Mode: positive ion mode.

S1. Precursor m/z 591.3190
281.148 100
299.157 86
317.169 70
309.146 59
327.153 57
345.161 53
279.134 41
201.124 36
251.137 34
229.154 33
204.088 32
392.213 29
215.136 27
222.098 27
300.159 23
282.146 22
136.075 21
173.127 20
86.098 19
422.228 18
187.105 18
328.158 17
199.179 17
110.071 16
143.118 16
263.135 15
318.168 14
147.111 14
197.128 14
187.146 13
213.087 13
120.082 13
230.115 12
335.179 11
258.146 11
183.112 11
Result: Likely formula C26H46N4O11 ([M+H]+, ion C26H47N4O11+). (p = 0.72). Elutes at 208 s.
Fragment ions: 110.071 = C5H8N3+; 120.082 = C8H10N+; 136.075 = C6H8N4+•; 143.118 = C7H15N2O+; 197.128 = C10H17N2O2+; 201.124 = C9H17N2O3+; 204.088 = C8H14NO5+; 213.087 = C9H13N2O4+; 222.098 = C8H16NO6+; 229.154 = C11H21N2O3+; 230.115 = C9H16N3O4+; 258.146 = C11H20N3O4+; 263.135 = C9H19N4O5+; 279.134 = C14H19N2O4+; 282.146 = C13H20N3O4+; 299.157 = C9H23N4O7+; 309.146 = C15H21N2O5+; 317.169 = C9H25N4O8+; 345.161 = C10H25N4O9+

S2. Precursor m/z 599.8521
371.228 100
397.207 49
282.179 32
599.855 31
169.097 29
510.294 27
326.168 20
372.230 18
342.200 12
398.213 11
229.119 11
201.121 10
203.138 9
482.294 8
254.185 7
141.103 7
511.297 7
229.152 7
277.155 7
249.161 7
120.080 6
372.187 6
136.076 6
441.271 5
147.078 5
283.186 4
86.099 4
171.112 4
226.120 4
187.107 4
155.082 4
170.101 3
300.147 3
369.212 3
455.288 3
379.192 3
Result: By mass alone: 141.103 C7H13N2O+, 136.076 C8H10NO+. Elutes at 210 s.

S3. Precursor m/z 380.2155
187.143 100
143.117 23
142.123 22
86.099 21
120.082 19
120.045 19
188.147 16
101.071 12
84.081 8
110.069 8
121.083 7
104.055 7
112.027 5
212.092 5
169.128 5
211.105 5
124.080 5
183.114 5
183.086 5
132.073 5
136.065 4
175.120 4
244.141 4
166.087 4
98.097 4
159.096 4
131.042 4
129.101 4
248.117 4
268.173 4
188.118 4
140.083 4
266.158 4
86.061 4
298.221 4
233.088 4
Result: Ion formula C19H30N3O5+; adduct and structure open. This scan alone may not settle the call. Elutes at 209 s.

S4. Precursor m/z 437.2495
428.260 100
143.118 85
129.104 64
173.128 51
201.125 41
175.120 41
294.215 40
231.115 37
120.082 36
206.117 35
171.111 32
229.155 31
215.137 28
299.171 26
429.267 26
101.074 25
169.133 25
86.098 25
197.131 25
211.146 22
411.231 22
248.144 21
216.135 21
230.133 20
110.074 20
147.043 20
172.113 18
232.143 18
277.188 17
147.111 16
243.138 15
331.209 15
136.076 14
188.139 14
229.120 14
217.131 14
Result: By mass alone: 172.113 C12H14N+, 136.076 C8H10NO+, 120.082 C8H10N+. Possible markers: 120.082 (phenylalanine immonium). Elutes at 210 s.

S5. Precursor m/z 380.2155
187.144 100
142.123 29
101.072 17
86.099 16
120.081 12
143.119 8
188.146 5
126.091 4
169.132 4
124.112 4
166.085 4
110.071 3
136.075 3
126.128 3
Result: Likely formula C19H29N3O5 ([M+H]+, ion C19H30N3O5+). Likely class: Polypeptides. (p = 0.91). Elutes at 207 s.
Chance of each structure for C19H29N3O5 [M+H]+: 0.12 Thr-Leu-Phe, CC(C)CC(NC(=O)C(N)C(C)O)C(=O)NC(Cc1ccccc1)C(=O)O; 0.11 Thr-Ile-Phe, CCC(C)C(NC(=O)C(N)C(C)O)C(=O)NC(Cc1ccccc1)C(=O)O; 0.77 other
Fragment ions: 120.081 = C8H10N+; 126.091 = C7H12NO+; 142.123 = C8H16NO+; 143.119 = C7H15N2O+; 187.144 = C9H19N2O2+

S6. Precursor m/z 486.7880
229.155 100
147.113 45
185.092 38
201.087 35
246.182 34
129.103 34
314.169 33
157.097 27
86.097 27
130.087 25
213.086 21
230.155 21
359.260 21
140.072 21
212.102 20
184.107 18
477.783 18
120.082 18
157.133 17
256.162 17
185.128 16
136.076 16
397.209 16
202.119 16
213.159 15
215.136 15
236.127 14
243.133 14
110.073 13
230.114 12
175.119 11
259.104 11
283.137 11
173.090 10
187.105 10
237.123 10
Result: By mass alone: 147.113 C6H15N2O2+, 140.072 C7H10NO2+, 130.087 C6H12NO2+, 129.103 C6H13N2O+, 120.082 C8H10N+, 86.097 C5H12N+. Possible markers: 120.082 (phenylalanine immonium), 86.097 (leucine or isoleucine immonium). Elutes at 214 s.

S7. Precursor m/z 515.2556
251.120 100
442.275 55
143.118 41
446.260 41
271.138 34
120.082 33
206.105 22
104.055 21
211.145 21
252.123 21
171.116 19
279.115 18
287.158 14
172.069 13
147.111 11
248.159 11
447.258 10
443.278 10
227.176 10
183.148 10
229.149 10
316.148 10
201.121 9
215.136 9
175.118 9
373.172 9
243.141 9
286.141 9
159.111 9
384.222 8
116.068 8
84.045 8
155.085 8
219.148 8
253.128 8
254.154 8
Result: By mass alone: 84.045 C4H6NO+. Elutes at 213 s.

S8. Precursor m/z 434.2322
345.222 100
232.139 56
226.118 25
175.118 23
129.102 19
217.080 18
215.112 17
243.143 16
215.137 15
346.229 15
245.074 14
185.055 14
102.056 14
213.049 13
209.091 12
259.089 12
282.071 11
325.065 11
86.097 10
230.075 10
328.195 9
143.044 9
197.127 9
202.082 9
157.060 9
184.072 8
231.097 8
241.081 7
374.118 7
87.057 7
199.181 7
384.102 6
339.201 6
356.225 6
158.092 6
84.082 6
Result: By mass alone: 158.092 C6H12N3O2+, 157.060 C6H9N2O3+, 102.056 C4H8NO2+, 86.097 C5H12N+. Elutes at 213 s.

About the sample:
Species: Mus musculus
MS platform: maXis 4G
Study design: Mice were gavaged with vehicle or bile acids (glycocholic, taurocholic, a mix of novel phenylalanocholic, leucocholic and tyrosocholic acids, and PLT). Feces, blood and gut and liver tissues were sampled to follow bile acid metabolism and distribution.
Treatment: vehicle
Material: caecum
Extract: methanol-water (7:3)
Dataset: Bile acids gavage experiment
MassIVE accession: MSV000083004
